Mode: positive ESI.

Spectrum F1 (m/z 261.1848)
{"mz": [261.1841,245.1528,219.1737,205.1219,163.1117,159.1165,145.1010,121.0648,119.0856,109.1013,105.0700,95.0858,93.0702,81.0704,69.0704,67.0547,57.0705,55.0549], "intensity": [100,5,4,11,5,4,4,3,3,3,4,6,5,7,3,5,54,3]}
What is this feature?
Likely formula C17H24O2 ([M+H]+, ion C17H25O2+). Confidence 0.89. RT = 0.1 min.
Fragment ions: 55.0549: C4H7+; 57.0705: C4H9+; 67.0547: C5H7+; 69.0704: C5H9+; 81.0704: C6H9+; 93.0702: C7H9+; 95.0858: C7H11+; 105.0700: C8H9+; 109.1013: C8H13+; 119.0856: C9H11+; 121.0648: C8H9O+; 145.1010: C11H13+; 159.1165: C12H15+; 163.1117: C11H15O+; 205.1219: C13H17O2+; 219.1737: C15H23O+; 261.1841: precursor

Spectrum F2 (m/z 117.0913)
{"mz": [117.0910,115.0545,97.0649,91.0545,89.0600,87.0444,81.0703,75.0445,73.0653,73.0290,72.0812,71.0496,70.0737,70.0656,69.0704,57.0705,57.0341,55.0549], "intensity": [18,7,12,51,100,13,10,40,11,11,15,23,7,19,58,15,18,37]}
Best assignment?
Losses from the precursor: C2H4 to 89.0600, C3H6 to 75.0445, C2H6O to 71.0496, C2H4O2 to 57.0705. Fragments with one fitting formula: 89.0600 C4H9O2+, 87.0444 C4H7O2+, 75.0445 C3H7O2+, 73.0653 C4H9O+, 73.0290 C3H5O2+, 72.0812 C4H10N+, 71.0496 C4H7O+, 70.0656 C4H8N+, 69.0704 C5H9+, 57.0705 C4H9+, 57.0341 C3H5O+, 55.0549 C4H7+. No confident formula. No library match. RT = 0.2 min

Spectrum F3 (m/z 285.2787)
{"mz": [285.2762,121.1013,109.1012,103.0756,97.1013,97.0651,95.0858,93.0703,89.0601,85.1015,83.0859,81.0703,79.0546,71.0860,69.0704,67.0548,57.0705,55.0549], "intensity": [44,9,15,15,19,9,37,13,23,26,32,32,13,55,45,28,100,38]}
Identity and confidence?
Tentatively stearic acid, CCCCCCCCCCCCCCCCCC(=O)O or a related isomer (C18H36O2, [M+H]+). Likely class: Fatty Acyls. Confidence 0.51. RT = 0.2 min.
Fragment ions: 55.0549: C4H7+; 57.0705: C4H9+; 67.0548: C5H7+; 69.0704: C5H9+; 71.0860: C5H11+; 79.0546: C6H7+; 81.0703: C6H9+; 83.0859: C6H11+; 85.1015: C6H13+; 93.0703: C7H9+; 95.0858: C7H11+; 97.0651: C6H9O+; 97.1013: C7H13+; 103.0756: C5H11O2+; 109.1012: C8H13+; 121.1013: C9H13+; 285.2762: precursor
Ranked candidates for C18H36O2 [M+H]+: stearic acid, CCCCCCCCCCCCCCCCCC(=O)O 51%; ethyl hexadecanoate, CCCCCCCCCCCCCCCC(=O)OCC 6%; other 43%

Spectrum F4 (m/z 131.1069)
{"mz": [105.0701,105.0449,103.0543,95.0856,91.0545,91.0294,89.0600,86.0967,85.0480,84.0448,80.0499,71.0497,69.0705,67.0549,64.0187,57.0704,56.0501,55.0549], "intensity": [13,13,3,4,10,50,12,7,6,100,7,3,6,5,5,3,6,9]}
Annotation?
Tentative composition C7H15O2+. Much of the strong signal is not assigned to this ion. RT = 0.2 min

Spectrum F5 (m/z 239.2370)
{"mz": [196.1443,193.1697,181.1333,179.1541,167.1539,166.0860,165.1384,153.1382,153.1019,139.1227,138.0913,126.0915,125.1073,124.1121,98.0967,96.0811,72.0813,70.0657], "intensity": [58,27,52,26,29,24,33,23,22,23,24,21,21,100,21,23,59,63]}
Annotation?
Fragments with one fitting formula: 167.1539 C10H19N2+. No confident formula. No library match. RT = 0.2 min

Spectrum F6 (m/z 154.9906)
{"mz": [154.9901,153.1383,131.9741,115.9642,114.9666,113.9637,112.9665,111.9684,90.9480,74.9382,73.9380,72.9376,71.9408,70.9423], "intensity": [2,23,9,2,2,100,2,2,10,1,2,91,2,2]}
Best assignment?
Likely inorganic or metal-containing ion. Confidence 0.80. RT = 0.3 min

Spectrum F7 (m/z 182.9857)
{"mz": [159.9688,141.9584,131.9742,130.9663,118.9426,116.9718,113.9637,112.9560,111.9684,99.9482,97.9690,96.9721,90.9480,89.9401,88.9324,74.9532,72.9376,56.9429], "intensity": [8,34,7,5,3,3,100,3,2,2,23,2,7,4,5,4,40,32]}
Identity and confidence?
Likely inorganic or metal-containing ion. Confidence 0.80. RT = 0.3 min

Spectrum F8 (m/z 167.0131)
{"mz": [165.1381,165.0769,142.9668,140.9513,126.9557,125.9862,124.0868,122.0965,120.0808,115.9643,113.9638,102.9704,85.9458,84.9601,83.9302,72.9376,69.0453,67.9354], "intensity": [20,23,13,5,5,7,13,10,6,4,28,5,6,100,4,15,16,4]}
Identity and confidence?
Likely inorganic or metal-containing ion. A better scan would help confirm this. Confidence 0.78. RT = 0.3 min

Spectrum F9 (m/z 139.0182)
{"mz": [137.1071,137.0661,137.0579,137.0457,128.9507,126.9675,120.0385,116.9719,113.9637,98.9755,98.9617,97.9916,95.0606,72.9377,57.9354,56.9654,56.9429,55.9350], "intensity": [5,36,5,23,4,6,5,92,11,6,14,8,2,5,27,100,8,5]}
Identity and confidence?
Likely inorganic or metal-containing ion. Confidence 0.80. RT = 0.3 min

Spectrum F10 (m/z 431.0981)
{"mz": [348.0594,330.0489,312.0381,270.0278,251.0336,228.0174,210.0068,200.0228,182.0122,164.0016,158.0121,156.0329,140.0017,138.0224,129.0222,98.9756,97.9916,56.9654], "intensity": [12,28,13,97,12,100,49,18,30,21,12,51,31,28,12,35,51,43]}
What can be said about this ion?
Likely calcium adduct ion: CaC15H23N2O10+. Confidence 0.52. RT = 0.3 min

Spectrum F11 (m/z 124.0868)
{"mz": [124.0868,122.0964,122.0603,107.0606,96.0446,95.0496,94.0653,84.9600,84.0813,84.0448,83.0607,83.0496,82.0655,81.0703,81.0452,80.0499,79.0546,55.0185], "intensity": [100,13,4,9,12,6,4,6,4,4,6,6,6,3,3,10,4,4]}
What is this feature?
Composition C6H10N3+; not identified further. RT = 0.4 min

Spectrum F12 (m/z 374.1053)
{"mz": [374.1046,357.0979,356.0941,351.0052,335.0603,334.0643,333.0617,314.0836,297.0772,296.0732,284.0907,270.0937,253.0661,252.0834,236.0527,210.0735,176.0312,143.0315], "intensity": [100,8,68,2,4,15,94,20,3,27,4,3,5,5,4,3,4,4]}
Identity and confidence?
Composition C13H21NNaO10+; not identified further. A better scan would help confirm this. RT = 0.5 min

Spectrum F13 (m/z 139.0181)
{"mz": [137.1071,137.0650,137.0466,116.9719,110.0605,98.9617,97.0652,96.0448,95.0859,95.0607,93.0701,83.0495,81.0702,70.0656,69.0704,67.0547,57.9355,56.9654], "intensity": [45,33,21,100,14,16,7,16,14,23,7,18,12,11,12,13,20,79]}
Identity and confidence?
Likely inorganic or metal-containing ion. A better scan would help confirm this. Confidence 0.78. RT = 0.5 min

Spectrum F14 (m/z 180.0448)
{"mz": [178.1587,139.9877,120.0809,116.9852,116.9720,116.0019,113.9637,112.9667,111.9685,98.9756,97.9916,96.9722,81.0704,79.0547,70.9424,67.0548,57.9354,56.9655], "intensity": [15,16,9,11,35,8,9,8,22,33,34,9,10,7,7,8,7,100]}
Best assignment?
No confident formula. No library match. RT = 0.6 min

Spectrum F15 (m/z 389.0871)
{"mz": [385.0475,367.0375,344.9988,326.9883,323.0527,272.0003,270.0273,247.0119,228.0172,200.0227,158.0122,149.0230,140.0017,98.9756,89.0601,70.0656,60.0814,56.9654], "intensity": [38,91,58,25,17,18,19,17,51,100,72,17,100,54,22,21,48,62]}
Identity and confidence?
Fragments with one fitting formula: 89.0601 C4H9O2+, 70.0656 C4H8N+, 60.0814 C3H10N+. No confident formula. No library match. RT = 0.6 min

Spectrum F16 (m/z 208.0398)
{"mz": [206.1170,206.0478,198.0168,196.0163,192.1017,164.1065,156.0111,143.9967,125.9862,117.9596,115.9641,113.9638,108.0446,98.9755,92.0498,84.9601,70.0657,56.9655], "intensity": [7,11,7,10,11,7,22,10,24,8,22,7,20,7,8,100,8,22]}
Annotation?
Fragments with one fitting formula: 70.0657 C4H8N+. No confident formula. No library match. RT = 0.6 min

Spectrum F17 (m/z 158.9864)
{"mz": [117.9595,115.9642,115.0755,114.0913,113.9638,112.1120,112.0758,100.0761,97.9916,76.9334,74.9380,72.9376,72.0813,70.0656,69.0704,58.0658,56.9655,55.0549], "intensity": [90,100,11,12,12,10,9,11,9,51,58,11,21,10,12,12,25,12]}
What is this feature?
Likely inorganic or metal-containing ion. Confidence 0.80. RT = 0.6 min

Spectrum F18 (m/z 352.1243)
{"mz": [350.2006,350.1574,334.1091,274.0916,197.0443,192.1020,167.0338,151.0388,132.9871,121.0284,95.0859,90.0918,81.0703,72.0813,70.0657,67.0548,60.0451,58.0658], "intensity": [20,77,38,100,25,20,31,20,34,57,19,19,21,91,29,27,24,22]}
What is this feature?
Fragments with one fitting formula: 95.0859 C7H11+, 90.0918 C4H12NO+, 81.0703 C6H9+, 72.0813 C4H10N+, 70.0657 C4H8N+, 67.0548 C5H7+, 60.0451 C2H6NO+, 58.0658 C3H8N+. No confident formula. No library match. RT = 0.6 min

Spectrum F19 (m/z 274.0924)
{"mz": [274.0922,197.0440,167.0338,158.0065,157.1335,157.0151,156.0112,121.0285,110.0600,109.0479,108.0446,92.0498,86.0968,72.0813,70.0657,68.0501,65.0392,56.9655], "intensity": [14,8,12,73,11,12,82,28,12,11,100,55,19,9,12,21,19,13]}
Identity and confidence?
Likely formula C11H15NO7 ([M+H]+, ion C11H16NO7+). Confidence 0.76. RT = 0.6 min.
Fragment ions: 65.0392: C5H5+; 68.0501: C4H6N+; 70.0657: C4H8N+; 72.0813: C4H10N+; 86.0968: C5H12N+; 92.0498: C6H6N+; 108.0446: C6H6NO+; 110.0600: C6H8NO+; 121.0285: C7H5O2+; 167.0338: C8H7O4+; 197.0440: C9H9O5+; 274.0922: precursor
Ranked candidates: 5-N-Acetyl-2-deoxy-2,3-didehydro-neuraminic acid, CC(=O)NC1C(O)C=C(C(=O)O)OC1C(O)C(O)CO as [M+H-H2O]+ 17%; CC1=NC2C(C=C(C(=O)O)OC2C(O)C(O)CO)O1 as [M+H]+ 3%; other 80%

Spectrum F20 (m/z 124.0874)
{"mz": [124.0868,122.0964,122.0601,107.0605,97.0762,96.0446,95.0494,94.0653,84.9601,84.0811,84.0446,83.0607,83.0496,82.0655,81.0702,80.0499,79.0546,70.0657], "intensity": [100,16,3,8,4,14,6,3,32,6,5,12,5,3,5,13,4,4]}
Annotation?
Composition C6H10N3+; not identified further. RT = 0.6 min

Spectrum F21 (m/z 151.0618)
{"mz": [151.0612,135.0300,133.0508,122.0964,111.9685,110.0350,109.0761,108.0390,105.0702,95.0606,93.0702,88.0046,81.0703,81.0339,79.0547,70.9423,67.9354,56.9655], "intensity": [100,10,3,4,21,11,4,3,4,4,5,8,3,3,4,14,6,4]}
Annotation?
Composition C6H7N4O+; not identified further. RT = 0.6 min

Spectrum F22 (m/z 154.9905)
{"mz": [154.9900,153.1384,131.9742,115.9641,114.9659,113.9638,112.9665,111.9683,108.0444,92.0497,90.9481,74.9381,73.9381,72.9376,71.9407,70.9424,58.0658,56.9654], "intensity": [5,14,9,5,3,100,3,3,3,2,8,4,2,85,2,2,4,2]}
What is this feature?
Likely inorganic or metal-containing ion. Confidence 0.80. RT = 0.6 min

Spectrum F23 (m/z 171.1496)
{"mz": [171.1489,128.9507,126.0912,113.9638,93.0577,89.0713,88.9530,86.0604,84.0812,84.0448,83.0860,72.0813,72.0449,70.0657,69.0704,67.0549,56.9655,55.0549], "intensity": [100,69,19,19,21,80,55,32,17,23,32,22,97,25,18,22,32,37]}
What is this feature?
Tentative composition C9H19N2O+. Confidence 0.57. RT = 0.7 min.
Fragment ions: 55.0549: C4H7+; 67.0549: C5H7+; 69.0704: C5H9+; 70.0657: C4H8N+; 72.0449: C3H6NO+; 72.0813: C4H10N+; 83.0860: C6H11+; 84.0448: C4H6NO+; 84.0812: C5H10N+; 86.0604: C4H8NO+; 89.0713: C3H9N2O+; 93.0577: C6H7N+•; 126.0912: C7H12NO+; 171.1489: precursor

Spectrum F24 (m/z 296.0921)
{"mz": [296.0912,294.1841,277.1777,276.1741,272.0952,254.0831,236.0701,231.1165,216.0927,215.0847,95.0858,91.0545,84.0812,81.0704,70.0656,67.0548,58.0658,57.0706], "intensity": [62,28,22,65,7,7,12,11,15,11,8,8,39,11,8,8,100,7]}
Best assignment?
Fragments with one fitting formula: 95.0858 C7H11+, 91.0545 C7H7+, 84.0812 C5H10N+, 81.0704 C6H9+, 70.0656 C4H8N+, 67.0548 C5H7+, 58.0658 C3H8N+, 57.0706 C4H9+. No confident formula. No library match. RT = 0.7 min

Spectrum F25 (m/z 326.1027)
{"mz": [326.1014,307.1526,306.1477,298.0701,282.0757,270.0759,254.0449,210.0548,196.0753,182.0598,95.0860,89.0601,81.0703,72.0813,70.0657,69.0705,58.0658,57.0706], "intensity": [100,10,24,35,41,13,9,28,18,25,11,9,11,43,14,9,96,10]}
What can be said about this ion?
Tentative formulas, best first: C18H16NO5+, score 0.82. The first would be C18H15NO5 as [M+H]+. If C18H16NO5+: fragment formulas: 298.0701 C16H12NO5+, 282.0757 C16H12NO4+, 270.0759 C15H12NO4+, 254.0449 C14H8NO4+, 210.0548 C13H8NO2+, 196.0753 C13H10NO+, 182.0598 C12H8NO+, 81.0703 C6H9+, 70.0657 C4H8N+, 69.0705 C5H9+, 58.0658 C3H8N+, 57.0706 C4H9+. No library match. RT = 0.7 min

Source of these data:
Mass spectrometer: Q Exactive Plus
Sample metadata: run type: standard; method: C8 reverse phase, positive mode ddMS2, Q Exactive Plus
Title: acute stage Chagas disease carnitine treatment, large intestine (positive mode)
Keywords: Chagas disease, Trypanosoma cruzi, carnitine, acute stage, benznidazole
